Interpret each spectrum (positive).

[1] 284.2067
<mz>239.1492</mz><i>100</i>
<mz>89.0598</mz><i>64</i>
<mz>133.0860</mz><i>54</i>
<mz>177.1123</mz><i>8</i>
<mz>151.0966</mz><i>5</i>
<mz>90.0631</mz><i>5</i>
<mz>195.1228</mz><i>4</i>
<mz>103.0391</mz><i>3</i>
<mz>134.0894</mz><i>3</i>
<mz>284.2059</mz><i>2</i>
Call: [M+NH4]+ of C12H26O6; best candidate, uncertain: 3,6,9,12,15-Pentaoxaheptadecan-1-ol, CCOCCOCCOCCOCCOCCO. Likely class: Organooxygen compounds. It comes off at 43 s.
Annotated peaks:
- 284.2059 = C12H30NO6+ (precursor)
- 239.1492 = C10H23O6+
- 151.0966 = C6H15O4+
- 133.0860 = C6H13O3+
- 89.0598 = C4H9O2+
Possible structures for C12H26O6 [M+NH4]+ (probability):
- 55% 3,6,9,12,15-Pentaoxaheptadecan-1-ol, CCOCCOCCOCCOCCOCCO
- 45% not listed

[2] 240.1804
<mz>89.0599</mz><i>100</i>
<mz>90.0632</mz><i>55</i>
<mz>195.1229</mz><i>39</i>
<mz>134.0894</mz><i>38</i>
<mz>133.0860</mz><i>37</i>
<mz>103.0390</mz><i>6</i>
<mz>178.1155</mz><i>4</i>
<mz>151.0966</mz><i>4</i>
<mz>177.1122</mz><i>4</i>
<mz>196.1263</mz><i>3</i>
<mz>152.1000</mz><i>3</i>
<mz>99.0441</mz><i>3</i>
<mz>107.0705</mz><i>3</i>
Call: [M+NH4]+ of C10H22O5; best candidate, uncertain: 3,6,9,12-Tetraoxatetradecan-1-ol, CCOCCOCCOCCOCCO. Likely class: Organooxygen compounds. It comes off at 43 s.
Annotated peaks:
- 195.1229 = C8H19O5+
- 103.0390 = C4H7O3+
- 89.0599 = C4H9O2+
Possible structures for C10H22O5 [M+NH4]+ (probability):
- 64% 3,6,9,12-Tetraoxatetradecan-1-ol, CCOCCOCCOCCOCCO
- 36% not listed

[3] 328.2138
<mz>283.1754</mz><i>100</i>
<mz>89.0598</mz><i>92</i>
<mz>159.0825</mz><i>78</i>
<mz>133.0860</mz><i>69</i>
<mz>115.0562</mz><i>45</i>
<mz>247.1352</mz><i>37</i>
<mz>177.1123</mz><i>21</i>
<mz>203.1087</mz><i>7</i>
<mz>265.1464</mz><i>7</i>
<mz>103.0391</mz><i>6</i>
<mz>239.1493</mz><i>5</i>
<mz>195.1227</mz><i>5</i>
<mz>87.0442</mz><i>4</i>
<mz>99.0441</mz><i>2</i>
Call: Low-mass fragments fit 133.0860 C6H13O3+, 103.0391 C4H7O3+, 89.0598 C4H9O2+. Often a marker: 133.0860 (polyethylene glycol unit), 89.0598 (polyethylene glycol unit); isomers are possible. It comes off at 42 s.

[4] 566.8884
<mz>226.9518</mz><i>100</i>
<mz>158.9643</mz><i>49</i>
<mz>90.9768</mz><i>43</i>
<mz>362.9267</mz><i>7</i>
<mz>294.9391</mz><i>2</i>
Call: Reads as inorganic or metal-containing ion. It comes off at 38 s.

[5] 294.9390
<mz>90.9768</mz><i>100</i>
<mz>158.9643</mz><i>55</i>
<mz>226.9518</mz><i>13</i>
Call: Reads as inorganic or metal-containing ion. It comes off at 38 s.

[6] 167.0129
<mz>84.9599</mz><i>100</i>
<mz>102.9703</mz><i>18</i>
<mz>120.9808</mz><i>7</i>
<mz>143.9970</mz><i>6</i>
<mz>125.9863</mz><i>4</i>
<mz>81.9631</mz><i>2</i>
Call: Reads as inorganic or metal-containing ion. It comes off at 36 s.

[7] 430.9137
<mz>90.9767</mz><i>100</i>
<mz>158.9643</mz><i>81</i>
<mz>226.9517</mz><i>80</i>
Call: Likely salt cluster ion: C6H6O12Na7+. It comes off at 37 s.

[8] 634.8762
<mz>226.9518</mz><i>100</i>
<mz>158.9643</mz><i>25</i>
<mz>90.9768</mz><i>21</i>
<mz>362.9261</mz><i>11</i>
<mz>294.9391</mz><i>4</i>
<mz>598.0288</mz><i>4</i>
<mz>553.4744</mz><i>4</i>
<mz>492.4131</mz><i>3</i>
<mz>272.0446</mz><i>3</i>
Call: Reads as inorganic or metal-containing ion. It comes off at 38 s.

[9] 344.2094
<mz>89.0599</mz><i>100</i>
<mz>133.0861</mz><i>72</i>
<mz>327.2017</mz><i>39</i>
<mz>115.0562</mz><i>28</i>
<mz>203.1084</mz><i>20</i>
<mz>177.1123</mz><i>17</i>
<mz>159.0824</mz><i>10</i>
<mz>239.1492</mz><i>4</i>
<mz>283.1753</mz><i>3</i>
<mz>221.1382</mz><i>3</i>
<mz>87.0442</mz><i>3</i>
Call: Low-mass fragments fit 133.0861 C6H13O3+, 89.0599 C4H9O2+. Often a marker: 133.0861 (polyethylene glycol unit), 89.0599 (polyethylene glycol unit); isomers are possible. It comes off at 44 s.

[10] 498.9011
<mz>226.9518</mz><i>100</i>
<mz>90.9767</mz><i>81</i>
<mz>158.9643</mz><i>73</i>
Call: Likely salt cluster ion: C7H3O10F6Na6+. It comes off at 38 s.

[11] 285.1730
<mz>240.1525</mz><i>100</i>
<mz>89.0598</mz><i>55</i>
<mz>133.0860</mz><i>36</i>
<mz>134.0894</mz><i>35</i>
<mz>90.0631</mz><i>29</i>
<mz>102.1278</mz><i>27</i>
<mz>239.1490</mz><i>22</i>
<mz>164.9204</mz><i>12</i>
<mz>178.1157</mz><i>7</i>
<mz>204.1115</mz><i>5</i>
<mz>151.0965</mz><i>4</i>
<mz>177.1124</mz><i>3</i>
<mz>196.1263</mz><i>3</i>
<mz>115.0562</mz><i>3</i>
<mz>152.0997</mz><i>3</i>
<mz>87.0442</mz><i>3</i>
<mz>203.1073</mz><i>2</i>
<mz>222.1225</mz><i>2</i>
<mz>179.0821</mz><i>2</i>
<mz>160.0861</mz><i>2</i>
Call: Neutral losses: CH3NO to 240.1525. Low-mass fragments fit 102.1278 C6H16N+. It comes off at 41 s.

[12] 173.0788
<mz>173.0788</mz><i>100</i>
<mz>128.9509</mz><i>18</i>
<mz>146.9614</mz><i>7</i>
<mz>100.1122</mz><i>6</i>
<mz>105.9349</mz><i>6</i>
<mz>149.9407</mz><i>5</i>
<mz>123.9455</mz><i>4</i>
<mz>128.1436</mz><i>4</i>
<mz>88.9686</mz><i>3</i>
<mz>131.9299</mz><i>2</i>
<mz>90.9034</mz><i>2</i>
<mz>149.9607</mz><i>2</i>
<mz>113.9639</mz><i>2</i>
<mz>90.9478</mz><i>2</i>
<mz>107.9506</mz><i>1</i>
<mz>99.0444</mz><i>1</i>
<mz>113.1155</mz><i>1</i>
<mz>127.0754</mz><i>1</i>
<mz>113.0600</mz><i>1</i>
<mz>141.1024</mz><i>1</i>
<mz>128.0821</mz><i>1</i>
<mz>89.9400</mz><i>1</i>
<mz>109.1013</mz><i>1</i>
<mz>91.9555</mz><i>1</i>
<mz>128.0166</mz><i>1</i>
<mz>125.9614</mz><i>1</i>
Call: Unassigned. It comes off at 40 s.

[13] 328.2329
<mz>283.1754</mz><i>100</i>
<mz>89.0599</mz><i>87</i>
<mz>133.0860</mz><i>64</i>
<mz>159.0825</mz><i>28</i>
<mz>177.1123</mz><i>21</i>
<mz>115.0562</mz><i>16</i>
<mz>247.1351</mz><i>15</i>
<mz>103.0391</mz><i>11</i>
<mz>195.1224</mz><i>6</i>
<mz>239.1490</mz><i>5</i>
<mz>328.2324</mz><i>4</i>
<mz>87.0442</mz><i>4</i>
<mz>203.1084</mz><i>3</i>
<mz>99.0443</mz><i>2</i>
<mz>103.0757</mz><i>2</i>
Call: C14H34NO7+; most likely C14H30O7 as [M+NH4]+. No structure assigned. Likely class: Organooxygen compounds. It comes off at 44 s.
Annotated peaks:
- 328.2324 = C14H34NO7+ (precursor)
- 283.1754 = C12H27O7+
- 239.1490 = C10H23O6+
- 195.1224 = C8H19O5+
- 177.1123 = C8H17O4+
- 133.0860 = C6H13O3+
- 103.0391 = C4H7O3+
- 89.0599 = C4H9O2+
Possible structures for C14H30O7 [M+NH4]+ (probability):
- 36% CCOCCOCCOCCOCCOCCOCCO
- 64% not listed

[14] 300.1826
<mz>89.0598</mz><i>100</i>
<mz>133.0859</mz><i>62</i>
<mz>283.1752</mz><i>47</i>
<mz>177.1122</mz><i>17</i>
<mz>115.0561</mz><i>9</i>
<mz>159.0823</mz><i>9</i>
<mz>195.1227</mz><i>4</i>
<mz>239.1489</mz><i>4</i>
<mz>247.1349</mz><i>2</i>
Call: Low-mass fragments fit 89.0598 C4H9O2+. Often a marker: 89.0598 (polyethylene glycol unit); isomers are possible. It comes off at 42 s.

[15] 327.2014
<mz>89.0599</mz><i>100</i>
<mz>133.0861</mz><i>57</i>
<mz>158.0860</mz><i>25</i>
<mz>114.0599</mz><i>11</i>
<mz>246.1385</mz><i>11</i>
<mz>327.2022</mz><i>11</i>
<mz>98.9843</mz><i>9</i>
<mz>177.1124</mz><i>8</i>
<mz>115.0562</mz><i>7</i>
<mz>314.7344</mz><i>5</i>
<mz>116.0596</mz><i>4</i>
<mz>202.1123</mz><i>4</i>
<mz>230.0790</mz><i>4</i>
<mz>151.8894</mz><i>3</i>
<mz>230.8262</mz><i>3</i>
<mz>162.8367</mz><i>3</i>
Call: C14H30O8, seen as [M+H]+; assigned to heptaethylene glycol, OCCOCCOCCOCCOCCOCCOCCO. Likely class: Organooxygen compounds. A better scan would help confirm this. It comes off at 45 s.
Annotated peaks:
- 327.2022 = C14H31O8+ (precursor)
- 177.1124 = C8H17O4+ from *CCOCCOCCOCCO
- 133.0861 = C6H13O3+ from *CCOCCOCCO
- 89.0599 = C4H9O2+ from *CCOCCO
Possible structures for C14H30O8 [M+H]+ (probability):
- 92% heptaethylene glycol, OCCOCCOCCOCCOCCOCCOCCO
- 8% not listed

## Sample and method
Source given for the study: Ocean Environmental Samples
Instrument: Q Exactive
Method: Q Exactive LC-MS
Data set: 220420 PlumesBlooms EnvMetabOrbi
Keywords: Ocean
MassIVE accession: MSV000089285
